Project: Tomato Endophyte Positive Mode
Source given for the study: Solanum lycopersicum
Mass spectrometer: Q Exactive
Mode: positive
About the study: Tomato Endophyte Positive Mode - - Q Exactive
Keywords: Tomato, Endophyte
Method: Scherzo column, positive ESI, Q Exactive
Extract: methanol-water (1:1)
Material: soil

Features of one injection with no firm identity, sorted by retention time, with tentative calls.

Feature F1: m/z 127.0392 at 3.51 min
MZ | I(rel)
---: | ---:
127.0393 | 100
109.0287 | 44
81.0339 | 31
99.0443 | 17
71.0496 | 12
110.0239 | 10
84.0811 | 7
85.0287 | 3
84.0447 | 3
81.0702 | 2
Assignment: Precursor loses H2O to 109.0287, CO to 99.0443, CH2O2 to 81.0339. Low-mass fragments fit 109.0287 C6H5O2+, 99.0443 C5H7O2+, 85.0287 C4H5O2+, 81.0339 C5H5O+, 71.0496 C4H7O+. Formula: undetermined. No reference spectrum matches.

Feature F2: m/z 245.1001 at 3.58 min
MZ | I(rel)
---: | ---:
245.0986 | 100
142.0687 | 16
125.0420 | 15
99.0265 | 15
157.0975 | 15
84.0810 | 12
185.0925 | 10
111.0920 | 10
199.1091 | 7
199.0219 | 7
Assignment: Low-mass fragments fit 111.0920 C6H11N2+, 84.0810 C5H10N+. Formula: undetermined. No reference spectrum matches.

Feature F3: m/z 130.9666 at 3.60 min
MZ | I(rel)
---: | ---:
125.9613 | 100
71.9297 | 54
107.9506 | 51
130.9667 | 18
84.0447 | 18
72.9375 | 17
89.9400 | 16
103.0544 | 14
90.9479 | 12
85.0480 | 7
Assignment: Reads as inorganic or metal-containing ion. Confidence 0.80.

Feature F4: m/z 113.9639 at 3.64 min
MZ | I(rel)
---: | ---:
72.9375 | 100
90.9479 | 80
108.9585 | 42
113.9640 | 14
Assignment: Reads as iron adduct ion (FeC2H4NO+). Confidence 0.97.

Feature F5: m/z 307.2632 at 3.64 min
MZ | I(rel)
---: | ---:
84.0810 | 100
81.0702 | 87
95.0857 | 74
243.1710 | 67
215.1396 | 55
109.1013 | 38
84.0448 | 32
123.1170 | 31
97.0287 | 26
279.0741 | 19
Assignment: Low-mass fragments fit 123.1170 C9H15+, 109.1013 C8H13+, 97.0287 C5H5O2+, 95.0857 C7H11+, 84.0810 C5H10N+, 84.0448 C4H6NO+, 81.0702 C6H9+. Formula: undetermined. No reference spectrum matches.

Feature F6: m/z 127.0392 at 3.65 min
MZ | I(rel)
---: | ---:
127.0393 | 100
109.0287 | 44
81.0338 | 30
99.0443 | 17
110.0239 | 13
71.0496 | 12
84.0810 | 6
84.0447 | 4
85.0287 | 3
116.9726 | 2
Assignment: Precursor loses H2O to 109.0287, CO to 99.0443, CH2O2 to 81.0338. Low-mass fragments fit 109.0287 C6H5O2+, 99.0443 C5H7O2+, 85.0287 C4H5O2+, 81.0338 C5H5O+, 71.0496 C4H7O+. Formula: undetermined. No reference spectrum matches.

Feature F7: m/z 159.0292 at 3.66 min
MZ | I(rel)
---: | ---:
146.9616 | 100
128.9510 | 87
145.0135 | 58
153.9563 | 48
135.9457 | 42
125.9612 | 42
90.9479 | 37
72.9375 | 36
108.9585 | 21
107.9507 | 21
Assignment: Best ion formula, uncertain: C6H7O5+. Some main peaks are unassigned, so the spectrum may be mixed.

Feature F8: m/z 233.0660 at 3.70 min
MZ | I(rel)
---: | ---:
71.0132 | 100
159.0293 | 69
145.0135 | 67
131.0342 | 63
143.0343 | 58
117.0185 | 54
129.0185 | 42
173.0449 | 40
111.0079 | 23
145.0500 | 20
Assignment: Ion C9H13O7+, likely [M+H]+ of C9H12O7; structure open. Confidence 0.81.
Peaks:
- 71.0132: C3H3O2+
- 111.0079: C5H3O3+
- 117.0185: C4H5O4+
- 129.0185: C5H5O4+
- 131.0342: C5H7O4+
- 143.0343: C6H7O4+
- 145.0135: C5H5O5+
- 145.0500: C6H9O4+
- 159.0293: C6H7O5+
- 173.0449: C7H9O5+

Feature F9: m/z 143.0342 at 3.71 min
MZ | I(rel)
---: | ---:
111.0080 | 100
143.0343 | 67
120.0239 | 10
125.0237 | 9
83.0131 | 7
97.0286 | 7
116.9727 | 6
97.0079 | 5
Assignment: Ion C6H7O4+, likely [M+H]+ of C6H6O4; structure open. Confidence 0.86.
Peaks:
- 83.0131: C4H3O2+
- 97.0286: C5H5O2+
- 111.0080: C5H3O3+
- 125.0237: C6H5O3+
- 143.0343: precursor

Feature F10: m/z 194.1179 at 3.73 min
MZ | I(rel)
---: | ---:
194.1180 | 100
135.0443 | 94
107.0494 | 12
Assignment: Tentatively (4-carboxyphenyl)methyl-trimethylazanium, C[N+](C)(C)Cc1ccc(C(=O)O)cc1 or a related isomer (C11H16NO2, [M]+). Confidence 0.52.
Structure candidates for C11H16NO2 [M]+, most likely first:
- (4-carboxyphenyl)methyl-trimethylazanium, C[N+](C)(C)Cc1ccc(C(=O)O)cc1: 0.34
- (3-carboxyphenyl)methyl-trimethylazanium, C[N+](C)(C)Cc1cccc(C(=O)O)c1: 0.06
- other: 0.60
Peaks:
- 107.0494: C7H7O+
- 135.0443: C8H7O2+
- 194.1180: precursor

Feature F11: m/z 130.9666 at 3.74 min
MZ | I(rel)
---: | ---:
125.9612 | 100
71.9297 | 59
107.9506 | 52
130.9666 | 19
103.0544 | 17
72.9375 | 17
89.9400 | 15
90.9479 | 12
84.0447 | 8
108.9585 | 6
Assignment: Reads as inorganic or metal-containing ion. Confidence 0.80.

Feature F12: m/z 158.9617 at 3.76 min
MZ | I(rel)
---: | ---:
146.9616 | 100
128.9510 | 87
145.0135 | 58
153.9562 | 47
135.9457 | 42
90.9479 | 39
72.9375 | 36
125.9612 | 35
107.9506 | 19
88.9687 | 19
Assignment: Reads as inorganic or metal-containing ion. Confidence 0.80.

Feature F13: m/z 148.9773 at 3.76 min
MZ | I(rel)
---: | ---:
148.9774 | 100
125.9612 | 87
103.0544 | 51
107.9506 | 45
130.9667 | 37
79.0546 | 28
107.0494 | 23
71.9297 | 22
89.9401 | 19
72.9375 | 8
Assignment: Reads as iron adduct ion (FeC2H7NO3+). Confidence 0.97.

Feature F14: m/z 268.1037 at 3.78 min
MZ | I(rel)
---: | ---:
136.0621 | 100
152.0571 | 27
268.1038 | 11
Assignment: Ion C10H14N5O4+, likely [M+H]+ of C10H13N5O4; structure open. Confidence 0.74.
Structure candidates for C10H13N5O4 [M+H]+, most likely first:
- Adenosine, Nc1ncnc2c1ncn2C1OC(CO)C(O)C1O: 0.34
- 2-(hydroxymethyl)-5-(2-imino-1H-purin-9-yl)oxolane-3,4-diol, N=c1nc2c(c[nH]1)ncn2C1OC(CO)C(O)C1O: 0.05
- other: 0.61
Peaks:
- 136.0621: C5H6N5+
- 152.0571: C5H6N5O+
- 268.1038: precursor

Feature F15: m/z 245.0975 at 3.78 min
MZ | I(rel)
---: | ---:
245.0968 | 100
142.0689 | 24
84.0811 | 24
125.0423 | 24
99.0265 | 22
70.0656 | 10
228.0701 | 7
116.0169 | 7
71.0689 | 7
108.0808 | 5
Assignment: Precursor loses NH3 to 228.0701. Low-mass fragments fit 84.0811 C5H10N+, 70.0656 C4H8N+. Formula: undetermined. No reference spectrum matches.
